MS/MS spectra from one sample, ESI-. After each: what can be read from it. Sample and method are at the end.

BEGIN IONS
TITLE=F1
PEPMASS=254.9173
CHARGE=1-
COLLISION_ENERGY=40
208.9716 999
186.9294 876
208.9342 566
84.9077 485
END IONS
Reads as inorganic or metal-containing ion. Estimated probability 0.80. The spectrum may be mixed. It comes off at 0.8 min.

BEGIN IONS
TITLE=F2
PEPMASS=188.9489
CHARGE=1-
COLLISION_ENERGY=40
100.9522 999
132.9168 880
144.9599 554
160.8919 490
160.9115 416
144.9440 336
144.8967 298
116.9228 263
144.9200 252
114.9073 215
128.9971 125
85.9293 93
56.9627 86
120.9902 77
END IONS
Reads as inorganic or metal-containing ion. Estimated probability 0.80. The spectrum may be mixed. It comes off at 0.8 min.

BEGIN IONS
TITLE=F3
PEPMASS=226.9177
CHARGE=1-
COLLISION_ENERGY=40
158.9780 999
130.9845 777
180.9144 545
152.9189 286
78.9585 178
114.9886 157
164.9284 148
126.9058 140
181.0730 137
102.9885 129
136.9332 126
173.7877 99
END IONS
Reads as inorganic or metal-containing ion. Estimated probability 0.80. The spectrum may be mixed. It comes off at 0.8 min.

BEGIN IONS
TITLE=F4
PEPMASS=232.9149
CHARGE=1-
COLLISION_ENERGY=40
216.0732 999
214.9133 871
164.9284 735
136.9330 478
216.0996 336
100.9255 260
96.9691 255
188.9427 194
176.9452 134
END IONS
Reads as inorganic or metal-containing ion. Estimated probability 0.80. The spectrum may be mixed. It comes off at 0.8 min.

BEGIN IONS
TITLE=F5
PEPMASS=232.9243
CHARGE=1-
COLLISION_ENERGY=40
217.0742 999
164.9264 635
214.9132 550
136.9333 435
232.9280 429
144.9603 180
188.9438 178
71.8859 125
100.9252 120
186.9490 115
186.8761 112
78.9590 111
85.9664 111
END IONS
Reads as inorganic or metal-containing ion. Estimated probability 0.65. The spectrum may be mixed. It comes off at 0.8 min.

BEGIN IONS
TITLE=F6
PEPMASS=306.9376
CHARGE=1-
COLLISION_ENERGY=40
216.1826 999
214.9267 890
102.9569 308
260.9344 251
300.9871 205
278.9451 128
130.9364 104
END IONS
Reads as inorganic or metal-containing ion. Estimated probability 0.80. The spectrum may be mixed. It comes off at 0.8 min.

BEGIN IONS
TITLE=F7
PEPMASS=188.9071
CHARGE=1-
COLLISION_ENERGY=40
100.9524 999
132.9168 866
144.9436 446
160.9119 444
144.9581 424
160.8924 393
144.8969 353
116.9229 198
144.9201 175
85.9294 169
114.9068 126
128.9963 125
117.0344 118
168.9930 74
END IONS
Reads as inorganic or metal-containing ion. Estimated probability 0.80. The spectrum may be mixed. It comes off at 0.8 min.

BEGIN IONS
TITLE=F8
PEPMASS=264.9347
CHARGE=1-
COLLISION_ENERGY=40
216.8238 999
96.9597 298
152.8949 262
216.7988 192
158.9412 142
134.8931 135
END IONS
Reads as inorganic or metal-containing ion. Estimated probability 0.65. The spectrum may be mixed. It comes off at 0.8 min.

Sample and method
Species: Triticum aestivum
Instrument: Thermo Q Exactive HF-X Orbitrap
Material: grain
Strain: Zhoumai 22
Method: negative polarity, C18
Extract: 80% methanol
This injection: chromatography: Reversed phase; Thermo Hypersil GOLD C18 (100 x 2.1mm, 1.9um); cultivar: ZM22
Project: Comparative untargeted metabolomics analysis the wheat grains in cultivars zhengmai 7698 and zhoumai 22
